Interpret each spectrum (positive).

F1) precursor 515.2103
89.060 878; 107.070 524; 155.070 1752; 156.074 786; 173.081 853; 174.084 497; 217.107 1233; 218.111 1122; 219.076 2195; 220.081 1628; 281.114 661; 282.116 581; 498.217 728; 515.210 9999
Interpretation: Tentative composition C22H36NaO12+. This ion alone may not settle the call. tR 7.4 min.

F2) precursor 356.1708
105.034 2304 <C7H5O+>; 111.044 326; 149.060 9999 <C9H9O2+>; 155.070 406 <C8H11O3+>; 173.081 3261 <C8H13O4+ (C9H13NO3 lost)>; 211.097 518 <C11H15O4+ (C6H11NO3 lost)>; 321.170 246
Interpretation: Tentatively 6-[2-(2-benzoyloxyethoxy)ethoxy]-6-oxohexanoic acid, O=C(O)CCCCC(=O)OCCOCCOC(=O)c1ccccc1 (C17H22O7, [M+NH4]+). Likely class: Benzene and substituted derivatives. tR 8.0 min.
Candidates for C17H22O7 [M+NH4]+, with the chance of each: 6-[2-(2-benzoyloxyethoxy)ethoxy]-6-oxohexanoic acid, O=C(O)CCCCC(=O)OCCOCCOC(=O)c1ccccc1 (0.55) | none of these (0.45)

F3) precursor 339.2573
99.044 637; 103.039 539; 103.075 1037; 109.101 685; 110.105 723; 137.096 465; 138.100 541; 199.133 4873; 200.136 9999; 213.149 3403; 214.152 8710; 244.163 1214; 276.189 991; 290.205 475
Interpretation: Tentative composition C16H36NO6+. The selected precursor is its M+1 isotope peak. tR 9.4 min.

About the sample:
Source given for the study: environmental samples
MS platform: Q Exactive
Material: reef water dissolved organic matter
Setting: coral reef
Project: Moorea2021 Diel PearlJam Recharge
